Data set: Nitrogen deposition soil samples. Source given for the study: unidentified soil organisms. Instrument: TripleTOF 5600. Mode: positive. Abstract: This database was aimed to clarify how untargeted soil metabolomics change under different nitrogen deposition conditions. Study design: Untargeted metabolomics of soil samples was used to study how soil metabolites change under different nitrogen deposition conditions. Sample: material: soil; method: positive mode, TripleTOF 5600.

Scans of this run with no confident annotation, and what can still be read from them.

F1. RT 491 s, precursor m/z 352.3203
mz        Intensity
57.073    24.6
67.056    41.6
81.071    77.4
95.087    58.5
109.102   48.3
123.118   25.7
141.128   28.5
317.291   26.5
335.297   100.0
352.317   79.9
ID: Precursor loses NH3 to 335.297. Formula candidates: C22H42NO2+ (score 0.90, explains 70%). The first would be C22H41NO2 as [M+H]+. Under C22H42NO2+: main product ions: 335.297 C22H39O2+, 141.128 C9H17O+, 123.118 C9H15+, 109.102 C8H13+, 95.087 C7H11+, 81.071 C6H9+. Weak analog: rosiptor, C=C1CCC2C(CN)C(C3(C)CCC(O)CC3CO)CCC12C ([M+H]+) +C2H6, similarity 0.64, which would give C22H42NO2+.

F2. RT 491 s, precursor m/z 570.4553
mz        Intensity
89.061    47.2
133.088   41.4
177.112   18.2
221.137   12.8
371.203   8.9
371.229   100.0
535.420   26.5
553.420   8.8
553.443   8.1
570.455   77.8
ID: Ion C29H64NO9+, likely [M+NH4]+ of C29H60O9; structure open. (p = 0.89).
Assigned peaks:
  89.061: C4H9O2+
  133.088: C6H13O3+
  177.112: C8H17O4+
  221.137: C10H21O5+
  371.229: C16H35O9+
  535.420: C29H59O8+ loss of H2O + NH3
  570.455: C29H64NO9+ (precursor)
Structure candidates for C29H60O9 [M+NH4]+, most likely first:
  CCCCCCCCCCCC(C)OCCOCCOCCOCCOCCOCCOCCOCCO, p=0.23
  CCCCCCCCCCCCCOCCOCCOCCOCCOCCOCCOCCOCCO, p=0.06
  CCCCCCC(CCCCCC)OCCOCCOCCOCCOCCOCCOCCOCCO (in silico), p=0.03
  none of these, p=0.68

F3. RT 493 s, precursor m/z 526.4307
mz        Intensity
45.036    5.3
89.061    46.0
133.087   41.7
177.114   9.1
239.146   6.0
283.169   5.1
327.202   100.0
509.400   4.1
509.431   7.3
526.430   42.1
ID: Ion C27H60NO8+, likely [M+NH4]+ of C27H56O8; structure open. Likely class: Organooxygen compounds. (p = 0.89).
Assigned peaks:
  327.202: C14H31O8+
  509.400: C27H57O8+ loss of NH3
  526.430: C27H60NO8+ (precursor)

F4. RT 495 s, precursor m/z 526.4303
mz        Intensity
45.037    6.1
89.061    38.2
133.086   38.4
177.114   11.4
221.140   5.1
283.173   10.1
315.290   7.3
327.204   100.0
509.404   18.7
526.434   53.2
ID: Ion C27H60NO8+, likely [M+NH4]+ of C27H56O8; structure open. Likely class: Organooxygen compounds. (p = 0.90).
Assigned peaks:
  283.173: C12H27O7+
  327.204: C14H31O8+
  509.404: C27H57O8+ loss of NH3
  526.434: C27H60NO8+ (precursor)

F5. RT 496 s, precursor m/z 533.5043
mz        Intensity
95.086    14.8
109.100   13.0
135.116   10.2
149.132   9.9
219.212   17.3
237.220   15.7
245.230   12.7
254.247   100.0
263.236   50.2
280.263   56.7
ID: Formula candidates: C34H65N2O2+ (score 0.54, explains 89%). Under C34H65N2O2+: fragments: 280.263 C18H34NO+, 263.236 C18H31O+, 254.247 C16H32NO+, 237.220 C16H29O+, 219.212 C16H27+, 149.132 C11H17+, 135.116 C10H15+, 109.100 C8H13+, 95.086 C7H11+.

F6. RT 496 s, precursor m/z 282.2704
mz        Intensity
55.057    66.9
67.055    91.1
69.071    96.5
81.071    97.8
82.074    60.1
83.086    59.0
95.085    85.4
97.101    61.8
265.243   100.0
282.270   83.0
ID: A weak lead: FA 18:2 amide, C18H33NO, [M+H]+. The selected precursor is its M+2 isotope peak. (p = 0.52)

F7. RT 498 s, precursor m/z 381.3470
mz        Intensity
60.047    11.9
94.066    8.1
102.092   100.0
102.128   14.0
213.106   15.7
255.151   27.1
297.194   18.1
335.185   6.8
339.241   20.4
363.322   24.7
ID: Fragments with one fitting formula: 102.128 C6H16N+, 94.066 C6H8N+. Formula candidates: C23H45N2O2+ (score 0.15, explains 37%).

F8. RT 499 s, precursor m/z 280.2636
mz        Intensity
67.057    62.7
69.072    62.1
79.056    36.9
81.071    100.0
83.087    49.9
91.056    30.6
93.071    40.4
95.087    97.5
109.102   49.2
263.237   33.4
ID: The ion is C18H34NO+. Likely class: Fatty Acyls. (p = 1.00).
Assigned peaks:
  81.071: C6H9+
  83.087: C6H11+
  91.056: C7H7+
  93.071: C7H9+
  95.087: C7H11+
  109.102: C8H13+
  263.237: C18H31O+ loss of NH3

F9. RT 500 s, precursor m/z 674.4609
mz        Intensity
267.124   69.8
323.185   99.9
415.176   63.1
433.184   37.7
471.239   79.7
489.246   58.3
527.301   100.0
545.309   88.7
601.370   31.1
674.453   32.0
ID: The ion is C39H64NO8+. Likely class: Benzene and substituted derivatives. (p = 0.94).
Assigned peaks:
  267.124: C14H19O5+
  323.185: C18H27O5+
  433.184: C23H29O8+
  489.246: C27H37O8+
  545.309: C31H45O8+
  601.370: C35H53O8+ loss of C4H11N

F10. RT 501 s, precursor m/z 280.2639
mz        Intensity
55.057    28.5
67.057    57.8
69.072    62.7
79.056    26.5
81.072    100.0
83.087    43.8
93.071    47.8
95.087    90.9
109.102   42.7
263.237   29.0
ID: The ion is C18H34NO+. Likely class: Fatty Acyls. (p = 1.00).
Assigned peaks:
  81.072: C6H9+
  93.071: C7H9+
  95.087: C7H11+
  109.102: C8H13+
  263.237: C18H31O+ loss of NH3

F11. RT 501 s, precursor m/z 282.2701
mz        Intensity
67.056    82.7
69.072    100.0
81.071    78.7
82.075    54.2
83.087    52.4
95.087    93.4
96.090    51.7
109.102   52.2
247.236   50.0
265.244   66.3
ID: The ion is C18H34NO+. The selected precursor is its M+2 isotope peak.

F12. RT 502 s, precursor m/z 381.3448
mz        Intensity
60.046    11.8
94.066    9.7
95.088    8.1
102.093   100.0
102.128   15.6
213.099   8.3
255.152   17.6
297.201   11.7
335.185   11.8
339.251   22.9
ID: Fragments with one fitting formula: 102.128 C6H16N+, 102.093 C5H12NO+, 94.066 C6H8N+. Formula candidates: C23H45N2O2+ (score 0.10, explains 37%).

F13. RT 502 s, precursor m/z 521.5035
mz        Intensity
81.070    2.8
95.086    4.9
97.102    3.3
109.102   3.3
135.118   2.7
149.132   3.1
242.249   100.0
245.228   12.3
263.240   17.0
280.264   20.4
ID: Formula candidates: C33H65N2O2+ (score 0.52, explains 94%). Under C33H65N2O2+: assigned ions: 280.264 C18H34NO+, 263.240 C18H31O+, 245.228 C18H29+, 242.249 C15H32NO+, 95.086 C7H11+.

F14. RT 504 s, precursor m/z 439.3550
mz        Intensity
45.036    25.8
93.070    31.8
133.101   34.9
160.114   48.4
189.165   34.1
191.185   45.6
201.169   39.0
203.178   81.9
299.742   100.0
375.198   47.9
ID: Ion formula probably C30H47O2+. Some main peaks are unassigned, so the spectrum may be mixed.

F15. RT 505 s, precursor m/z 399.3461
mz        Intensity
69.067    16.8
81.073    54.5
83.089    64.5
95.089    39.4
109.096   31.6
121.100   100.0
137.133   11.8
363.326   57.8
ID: The ion is C24H47O4+.

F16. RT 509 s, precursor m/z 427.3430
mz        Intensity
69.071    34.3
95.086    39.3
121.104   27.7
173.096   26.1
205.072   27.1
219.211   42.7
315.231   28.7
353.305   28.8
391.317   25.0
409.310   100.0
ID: Ion formula probably C25H47O5+. This ion alone may not settle the call.

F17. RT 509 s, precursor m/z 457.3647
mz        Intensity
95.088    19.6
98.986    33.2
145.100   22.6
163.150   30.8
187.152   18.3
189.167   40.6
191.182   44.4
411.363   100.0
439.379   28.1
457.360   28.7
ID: The ion is C30H49O3+. Some main peaks are unassigned, so the spectrum may be mixed.

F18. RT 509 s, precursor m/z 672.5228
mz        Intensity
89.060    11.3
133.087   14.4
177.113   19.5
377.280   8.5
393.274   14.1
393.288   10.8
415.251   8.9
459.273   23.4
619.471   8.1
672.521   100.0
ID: Ion formula probably C34H74NO11+. This scan alone may not settle the call.

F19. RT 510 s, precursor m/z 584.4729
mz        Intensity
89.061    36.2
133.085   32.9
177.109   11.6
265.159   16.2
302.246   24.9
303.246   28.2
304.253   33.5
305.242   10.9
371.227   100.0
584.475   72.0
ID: Ion formula probably C30H66NO9+. (p = 0.83).
Assigned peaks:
  89.061: C4H9O2+
  133.085: C6H13O3+
  302.246: C20H32NO+
  371.227: C16H35O9+
  584.475: C30H66NO9+ (precursor)

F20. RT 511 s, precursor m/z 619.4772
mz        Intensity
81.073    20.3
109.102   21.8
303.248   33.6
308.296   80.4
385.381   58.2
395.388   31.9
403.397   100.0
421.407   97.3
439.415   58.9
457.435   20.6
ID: Ion C34H67O9+, likely [M+H]+ of C34H66O9; structure open.

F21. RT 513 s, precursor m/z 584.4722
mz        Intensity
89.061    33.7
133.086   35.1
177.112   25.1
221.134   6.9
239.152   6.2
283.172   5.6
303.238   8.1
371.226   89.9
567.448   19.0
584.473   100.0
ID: Ion C30H66NO9+, likely [M+NH4]+ of C30H62O9; structure open. (p = 0.80).
Assigned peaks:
  89.061: C4H9O2+
  133.086: C6H13O3+
  177.112: C8H17O4+
  221.134: C17H17+
  371.226: C16H35O9+
  567.448: C30H63O9+ loss of NH3
  584.473: C30H66NO9+ (precursor)
Structure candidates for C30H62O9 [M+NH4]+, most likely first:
  CCCCCCCCCCCCCCOCCOCCOCCOCCOCCOCCOCCOCCO, p=0.43
  CCCCCCCCCCCCC(C)OCCOCCOCCOCCOCCOCCOCCOCCO (in silico), p=0.05
  none of these, p=0.52

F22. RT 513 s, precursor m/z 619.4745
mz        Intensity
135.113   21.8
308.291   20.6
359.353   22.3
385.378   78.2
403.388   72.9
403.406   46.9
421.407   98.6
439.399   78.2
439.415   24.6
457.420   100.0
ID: The ion is C34H67O9+. This scan alone may not settle the call. Some main peaks are unassigned, so the spectrum may be mixed.

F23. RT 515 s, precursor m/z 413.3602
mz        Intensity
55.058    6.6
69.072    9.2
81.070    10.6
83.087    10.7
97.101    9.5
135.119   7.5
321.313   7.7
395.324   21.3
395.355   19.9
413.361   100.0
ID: Ion formula probably C25H49O4+.

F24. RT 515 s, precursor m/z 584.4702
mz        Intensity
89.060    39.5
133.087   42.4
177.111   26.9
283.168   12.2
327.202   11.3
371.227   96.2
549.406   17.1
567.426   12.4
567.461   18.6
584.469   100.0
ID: Ion C30H66NO9+, likely [M+NH4]+ of C30H62O9; structure open. (p = 0.77).
Assigned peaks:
  89.060: C4H9O2+
  133.087: C6H13O3+
  177.111: C8H17O4+
  327.202: C14H31O8+
  371.227: C16H35O9+
  584.469: C30H66NO9+ (precursor)
Structure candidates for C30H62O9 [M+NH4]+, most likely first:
  CCCCCCCCCCCCCCOCCOCCOCCOCCOCCOCCOCCOCCO, p=0.43
  CCCCCCCCCCCCC(C)OCCOCCOCCOCCOCCOCCOCCOCCO (in silico), p=0.05
  none of these, p=0.52

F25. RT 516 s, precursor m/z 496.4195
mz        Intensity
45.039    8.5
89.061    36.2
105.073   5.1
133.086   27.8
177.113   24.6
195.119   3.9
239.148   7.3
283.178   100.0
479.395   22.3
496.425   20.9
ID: Ion C26H58NO7+, likely [M+NH4]+ of C26H54O7; structure open. (p = 0.89).
Assigned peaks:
  239.148: C10H23O6+
  283.178: C12H27O7+
  479.395: C26H55O7+ loss of NH3
  496.425: C26H58NO7+ (precursor)
Structure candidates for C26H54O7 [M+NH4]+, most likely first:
  3,6,9,12,15,18-Hexaoxadotriacontan-1-ol, CCCCCCCCCCCCCCOCCOCCOCCOCCOCCOCCO, p=0.30
  CCCCCCCCCCCCC(C)OCCOCCOCCOCCOCCOCCO (in silico), p=0.07
  none of these, p=0.63

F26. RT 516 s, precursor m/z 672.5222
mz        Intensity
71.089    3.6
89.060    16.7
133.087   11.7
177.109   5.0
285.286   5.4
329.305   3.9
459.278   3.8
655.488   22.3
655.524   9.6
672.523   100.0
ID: Ion formula probably C34H74NO11+. This scan alone may not settle the call.

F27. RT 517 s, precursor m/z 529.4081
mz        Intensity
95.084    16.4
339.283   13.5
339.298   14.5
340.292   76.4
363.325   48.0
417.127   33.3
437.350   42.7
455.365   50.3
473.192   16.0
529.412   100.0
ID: Ion formula probably C30H57O7+. This scan alone may not settle the call.

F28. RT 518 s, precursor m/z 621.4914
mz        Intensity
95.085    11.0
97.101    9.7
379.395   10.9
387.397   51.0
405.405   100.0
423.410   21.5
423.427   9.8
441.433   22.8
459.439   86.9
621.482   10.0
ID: The ion is C34H69O9+. Some main peaks are unassigned, so the spectrum may be mixed.

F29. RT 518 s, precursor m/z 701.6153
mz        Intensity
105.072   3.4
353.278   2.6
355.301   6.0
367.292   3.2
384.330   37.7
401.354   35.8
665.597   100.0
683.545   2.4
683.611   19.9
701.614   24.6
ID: [M+H]+ of C44H80N2O4; a weak lead is CCCCCCC(O)CCCCCCCCCCC(=O)NCc1cccc(CNC(=O)CCCCCCCCCCC(O)CCCCCC)c1 or something close to it. (p = 0.55).
Assigned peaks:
  355.301: C25H39O+
  384.330: C26H42NO+
  401.354: C26H45N2O+
  665.597: C44H77N2O2+ loss of 2 H2O
  683.611: C44H79N2O3+ loss of H2O
  701.614: C44H81N2O4+ (precursor)
Structure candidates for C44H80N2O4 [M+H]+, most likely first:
  CCCCCCC(O)CCCCCCCCCCC(=O)NCc1cccc(CNC(=O)CCCCCCCCCCC(O)CCCCCC)c1, p=0.55
  CCCCCCC(O)CCCCCCCCCCC(=O)NCc1ccc(CNC(=O)CCCCCCCCCCC(O)CCCCCC)cc1, p=0.05
  none of these, p=0.40

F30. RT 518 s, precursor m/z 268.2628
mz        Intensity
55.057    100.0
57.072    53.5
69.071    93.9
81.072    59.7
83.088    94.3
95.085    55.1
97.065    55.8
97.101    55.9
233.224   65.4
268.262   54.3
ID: The ion is C17H34NO+. This scan alone may not settle the call.

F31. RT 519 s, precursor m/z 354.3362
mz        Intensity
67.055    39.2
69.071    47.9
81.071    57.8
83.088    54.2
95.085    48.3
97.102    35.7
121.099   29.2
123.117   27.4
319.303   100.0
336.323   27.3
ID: Ion C22H44NO2+, likely [M+H]+ of C22H43NO2; structure open. (p = 0.75).
Assigned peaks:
  67.055: C5H7+
  69.071: C5H9+
  81.071: C6H9+
  95.085: C7H11+
  97.102: C7H13+
  123.117: C9H15+
  319.303: C22H39O+ loss of H2O + NH3
  336.323: C22H42NO+ loss of H2O

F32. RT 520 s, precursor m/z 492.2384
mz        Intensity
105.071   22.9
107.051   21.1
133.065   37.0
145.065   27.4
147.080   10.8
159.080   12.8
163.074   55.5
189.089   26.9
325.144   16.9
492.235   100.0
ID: Ion C29H34NO6+, likely [M+NH4]+ of C29H30O6; structure open. (p = 0.93).
Assigned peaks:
  105.071: C8H9+
  133.065: C9H9O+
  145.065: C10H9O+
  147.080: C10H11O+
  159.080: C11H11O+
  163.074: C10H11O2+
  189.089: C12H13O2+
  325.144: C20H21O4+
  492.235: C29H34NO6+ (precursor)
Structure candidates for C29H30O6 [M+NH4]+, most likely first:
  c1ccc(OCC2CO2)c(Cc2cccc(Cc3ccccc3OCC3CO3)c2OCC2CO2)c1, p=0.09
  CC(c1ccc(OCC2CO2)cc1)(c1ccc(OCC2CO2)cc1)c1ccc(OCC2CO2)cc1, p=0.06
  c1cc(OCC2CO2)ccc1Cc1ccc(Cc2ccc(OCC3CO3)cc2)c(OCC2CO2)c1, p=0.04
  none of these, p=0.81

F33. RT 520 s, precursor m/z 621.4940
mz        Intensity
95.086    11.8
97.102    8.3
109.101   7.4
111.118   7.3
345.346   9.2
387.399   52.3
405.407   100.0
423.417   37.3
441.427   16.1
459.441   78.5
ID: The ion is C34H69O9+. Some main peaks are unassigned, so the spectrum may be mixed.

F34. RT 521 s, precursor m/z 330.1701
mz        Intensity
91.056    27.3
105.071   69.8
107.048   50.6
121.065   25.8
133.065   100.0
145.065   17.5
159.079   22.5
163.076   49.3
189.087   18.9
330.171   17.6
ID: [M+NH4]+ of C19H20O4; a weak lead is c1cc(OCC2CO2)ccc1Cc1ccc(OCC2CO2)cc1 or something close to it. Likely class: Benzene and substituted derivatives. (p = 0.55).
Assigned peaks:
  91.056: C7H7+
  105.071: C8H9+
  107.048: C7H7O+
  121.065: C8H9O+
  133.065: C9H9O+
  145.065: C10H9O+
  159.079: C11H11O+
  163.076: C10H11O2+
  330.171: C19H24NO4+ (precursor)
Structure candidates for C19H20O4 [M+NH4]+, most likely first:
  c1cc(OCC2CO2)ccc1Cc1ccc(OCC2CO2)cc1, p=0.30
  c1ccc(OCC2CO2)c(Cc2ccccc2OCC2CO2)c1, p=0.12
  c1ccc(OCC2CO2)c(Cc2ccc(OCC3CO3)cc2)c1, p=0.07
  none of these, p=0.51
